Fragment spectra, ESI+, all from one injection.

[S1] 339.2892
169.1225:100[C10H17O2+] 149.0237:97 123.1166:77[C9H15+] 109.1016:69[C8H13+] 70.0788:55 53.9283:59
Call: Ion formula probably C21H39O3+. Confidence 0.83. The spectrum may be mixed. Eluted at 1.6 min. Collision energy 30.

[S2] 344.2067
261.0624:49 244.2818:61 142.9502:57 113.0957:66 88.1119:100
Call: Ion formula probably C17H30NO6+. Some main peaks are unassigned, so the spectrum may be mixed. The spectrum may be mixed. Eluted at 1.6 min. Collision energy 30.

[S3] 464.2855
453.5270:43 216.1244:43 146.1181:100[C7H16NO2+] 123.1168:60[C9H15+] 119.9398:35 97.0641:45[C6H9O+]
Call: Ion formula probably C22H42NO9+. This ion alone may not settle the call. Confidence 0.71. The spectrum may be mixed. Eluted at 1.6 min. Collision energy 30.

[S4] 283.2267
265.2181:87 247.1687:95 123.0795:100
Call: Ion formula probably C17H31O3+. The spectrum may be mixed. Eluted at 1.6 min. Collision energy 30.

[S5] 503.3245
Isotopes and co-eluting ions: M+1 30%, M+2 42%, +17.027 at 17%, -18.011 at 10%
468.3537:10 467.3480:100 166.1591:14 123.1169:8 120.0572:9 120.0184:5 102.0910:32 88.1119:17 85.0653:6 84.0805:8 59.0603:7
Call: Precursor loses HCl to 467.3480. By mass alone: 166.1591 C11H20N+, 123.1169 C9H15+, 102.0910 C5H12NO+, 88.1119 C5H14N+, 84.0805 C5H10N+, 59.0603 C2H7N2+. Formula candidates: C26H48ClN2O5+, score 0.13. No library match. Eluted at 1.6 min. Collision energy 30.

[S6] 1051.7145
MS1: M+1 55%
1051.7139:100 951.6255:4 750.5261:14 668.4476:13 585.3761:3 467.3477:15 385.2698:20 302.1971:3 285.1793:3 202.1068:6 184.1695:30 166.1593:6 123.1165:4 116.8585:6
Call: By mass alone: 123.1165 C9H15+. No confident formula. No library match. Eluted at 1.6 min. Collision energy 30.

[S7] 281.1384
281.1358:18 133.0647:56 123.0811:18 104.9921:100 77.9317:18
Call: Ion formula probably C15H21O5+. A better scan would help confirm this. Some main peaks are unassigned, so the spectrum may be mixed. The spectrum may be mixed. Eluted at 1.6 min. Collision energy 30.

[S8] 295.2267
202.1068:46 165.0188:72 123.1161:100[C9H15+] 123.0801:67[C8H11O+] 100.0810:44 95.0854:63[C7H11+]
Call: Ion formula probably C18H31O3+. Confidence 0.86. The spectrum may be mixed. Eluted at 1.6 min. Collision energy 30.

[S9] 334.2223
181.1162:16 171.1024:20 169.0860:23[C9H13O3+] 123.0803:22[C8H11O+] 115.0760:23[C6H11O2+] 113.0596:49[C6H9O2+] 111.0801:22[C7H11O+] 109.0647:22[C7H9O+] 101.0598:60[C5H9O2+] 99.0435:24[C5H7O2+] 97.0647:100[C6H9O+] 81.0943:17 59.0494:17[C3H7O+] 57.0334:20[C3H5O+]
Call: Ion formula probably C16H32NO6+. Confidence 0.50. The spectrum may be mixed. Eluted at 1.6 min. Collision energy 30.
Candidates for C16H28O6 [M+NH4]+, with the chance of each: 29% CCCCOC1C(C2COC(C)(C)O2)OC2OC(C)(C)OC21 | 71% something else

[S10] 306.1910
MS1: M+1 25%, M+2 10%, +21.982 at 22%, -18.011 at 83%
226.8292:45 168.1884:38 113.0594:100[C6H9O2+] 82.0769:43
Call: Ion formula probably C14H28NO6+. A better scan would help confirm this. Confidence 0.87. Eluted at 1.6 min. Collision energy 30.

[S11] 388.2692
184.1691:100[C11H22NO+] 182.2192:18 163.9928:15 88.1124:84[C5H14N+]
Call: Ion formula probably C20H38NO6+. Confidence 0.64. The spectrum may be mixed. Eluted at 1.6 min. Collision energy 30.

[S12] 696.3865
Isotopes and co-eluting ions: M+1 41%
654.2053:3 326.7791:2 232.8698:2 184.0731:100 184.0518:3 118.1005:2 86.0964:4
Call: Formula candidates: C36H59NO10P+, score 0.62. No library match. Eluted at 1.6 min. Collision energy 30.

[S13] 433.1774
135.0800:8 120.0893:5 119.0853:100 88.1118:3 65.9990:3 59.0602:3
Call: By mass alone: 135.0800 C9H11O+, 119.0853 C9H11+. No confident formula. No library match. The spectrum may be mixed. Eluted at 1.6 min. Collision energy 30.

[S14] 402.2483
155.1079:65 131.8809:58 102.1270:81[C6H16N+] 88.1120:100[C5H14N+] 78.1133:54
Call: Ion formula probably C20H36NO7+. This ion alone may not settle the call. Confidence 0.58. The spectrum may be mixed. Eluted at 1.6 min. Collision energy 30.

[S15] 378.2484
131.0702:33[C6H11O3+] 123.0808:44[C8H11O+] 115.0757:30[C6H11O2+] 113.0592:36[C6H9O2+] 111.0791:31 101.0597:38[C5H9O2+] 99.0438:100[C5H7O2+] 97.0643:57[C6H9O+] 73.0646:31[C4H9O+] 60.9338:30 57.0335:45[C3H5O+]
Call: C18H36NO7+; most likely C18H32O7 as [M+NH4]+. No structure assigned. Confidence 0.88. The spectrum may be mixed. Eluted at 1.6 min. Collision energy 30.

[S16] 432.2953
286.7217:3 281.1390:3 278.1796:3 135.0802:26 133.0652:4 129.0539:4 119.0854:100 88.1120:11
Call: Formula candidates: C22H42NO7+, score 0.51. Assuming C22H42NO7+: fragments: 135.0802 C9H11O+, 133.0652 C9H9O+, 119.0854 C9H11+. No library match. The spectrum may be mixed. Eluted at 1.6 min. Collision energy 30.

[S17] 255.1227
237.1847:93 195.1393:88 167.1057:100[C10H15O2+ loss of C3H4O3] 137.0968:66[C9H13O+] 111.0804:84[C7H11O+] 111.0444:92[C6H7O2+] 109.1012:72[C8H13+] 95.0853:89[C7H11+] 59.9184:58
Call: Ion formula probably C13H19O5+. Confidence 0.62. The spectrum may be mixed. Eluted at 1.6 min. Collision energy 30.

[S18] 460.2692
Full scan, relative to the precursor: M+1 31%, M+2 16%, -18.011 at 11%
415.2107:4 281.1387:4 147.0651:4 135.0802:31[C9H11O+] 133.0647:3 129.0545:4[C6H9O3+] 120.0887:2 119.0854:100[C9H11+] 111.0437:3 107.0853:2 102.1276:2 99.0434:2 88.1119:5[C5H14N+] 69.0334:3
Call: Ion formula probably C26H38NO6+. A better scan would help confirm this. Confidence 0.71. Eluted at 1.6 min. Collision energy 30.

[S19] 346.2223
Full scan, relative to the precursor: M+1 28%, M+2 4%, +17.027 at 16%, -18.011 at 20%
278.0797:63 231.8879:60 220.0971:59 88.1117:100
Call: Ion formula probably C17H32NO6+. A better scan would help confirm this. Some main peaks are unassigned, so the spectrum may be mixed. Eluted at 1.6 min. Collision energy 30.

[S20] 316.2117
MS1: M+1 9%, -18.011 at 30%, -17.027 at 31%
316.2123:100[precursor] 216.1229:32[C10H18NO4+] 176.2173:12 123.1165:24[C9H15+] 111.0438:21[C6H7O2+] 102.0914:56[C5H12NO+] 88.1120:13[C5H14N+] 81.0299:18
Call: [M+H]+ of C16H29NO5; best candidate, uncertain: COC(=O)CCC(=O)OCCN1C(C)(C)CC(O)CC1(C)C. Confidence 0.60. Eluted at 1.6 min. Collision energy 30.
Candidates for C16H29NO5 [M+H]+, with the chance of each: 60% COC(=O)CCC(=O)OCCN1C(C)(C)CC(O)CC1(C)C | 40% something else

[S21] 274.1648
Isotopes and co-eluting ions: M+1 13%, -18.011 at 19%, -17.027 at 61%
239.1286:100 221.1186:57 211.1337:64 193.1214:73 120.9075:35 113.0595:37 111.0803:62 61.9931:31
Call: C13H24NO5+; most likely C13H20O5 as [M+NH4]+. No structure assigned. Eluted at 1.6 min. Collision energy 30.

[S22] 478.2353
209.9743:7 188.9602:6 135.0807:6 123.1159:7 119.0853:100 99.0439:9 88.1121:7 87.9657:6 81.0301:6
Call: By mass alone: 135.0807 C9H11O+, 119.0853 C9H11+, 99.0439 C5H7O2+, 88.1121 C5H14N+. Formula candidates: C26H37ClNO5+, score 0.27. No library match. The spectrum may be mixed. Eluted at 1.6 min. Collision energy 30.

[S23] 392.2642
382.9118:38 356.0533:37 149.0237:59[C8H5O3+] 131.0702:43[C6H11O3+] 113.0596:65[C6H9O2+] 101.0596:65[C5H9O2+] 97.0648:82[C6H9O+] 88.1118:100[C5H14N+]
Call: Ion formula probably C19H38NO7+. Confidence 0.51. The spectrum may be mixed. Eluted at 1.6 min. Collision energy 30.

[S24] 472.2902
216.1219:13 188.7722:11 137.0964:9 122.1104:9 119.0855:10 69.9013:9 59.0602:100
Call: By mass alone: 119.0855 C9H11+, 59.0602 C2H7N2+. No confident formula. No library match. The spectrum may be mixed. Eluted at 1.6 min. Collision energy 30.

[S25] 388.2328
288.1509:21 263.9714:21 224.9364:20 184.1693:100[C11H22NO+] 145.1796:19 88.1121:74[C5H14N+] 57.8983:21
Call: Ion formula probably C19H34NO7+. A better scan would help confirm this. Confidence 0.84. The spectrum may be mixed. Eluted at 1.6 min. Collision energy 30.

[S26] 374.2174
97.0652:35[C6H9O+] 88.1121:100[C5H14N+] 74.0965:36[C4H12N+] 67.9872:35
Call: Ion formula probably C18H32NO7+. A better scan would help confirm this. Confidence 0.83. The spectrum may be mixed. Eluted at 1.6 min. Collision energy 30.

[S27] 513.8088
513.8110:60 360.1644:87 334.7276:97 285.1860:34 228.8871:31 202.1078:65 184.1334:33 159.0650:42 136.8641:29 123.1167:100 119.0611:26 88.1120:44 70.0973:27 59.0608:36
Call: By mass alone: 159.0650 C7H11O4+, 123.1167 C9H15+, 88.1120 C5H14N+. No confident formula. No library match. The spectrum may be mixed. Eluted at 1.6 min. Collision energy 30.

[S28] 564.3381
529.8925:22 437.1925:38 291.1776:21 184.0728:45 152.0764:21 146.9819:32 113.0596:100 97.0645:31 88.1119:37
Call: By mass alone: 113.0596 C6H9O2+, 97.0645 C6H9O+, 88.1119 C5H14N+. No confident formula. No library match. The spectrum may be mixed. Eluted at 1.6 min. Collision energy 30.

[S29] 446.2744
220.1955:31 149.9342:31 125.0247:34 123.0811:32[C8H11O+] 119.0859:35[C9H11+] 88.1121:100[C5H14N+]
Call: C22H40NO8+; most likely C22H39NO8 as [M+H]+. No structure assigned. Class: Fatty Acyls. A better scan would help confirm this. Confidence 0.84. The spectrum may be mixed. Eluted at 1.6 min. Collision energy 30.

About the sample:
Organism or sample type: Caenorhabditis elegans
Instrument: Thermo Orbitrap ID-X Tribrid
Sample: material: whole worms (day 1 adults); method: positive mode lipidomics, C18; time: day 1 adult; medium: NGM plates with OP50, 51 mM NaCl; genotype: osm-8(dr170) mutant; sample source: C.Elegans tissue
Dataset: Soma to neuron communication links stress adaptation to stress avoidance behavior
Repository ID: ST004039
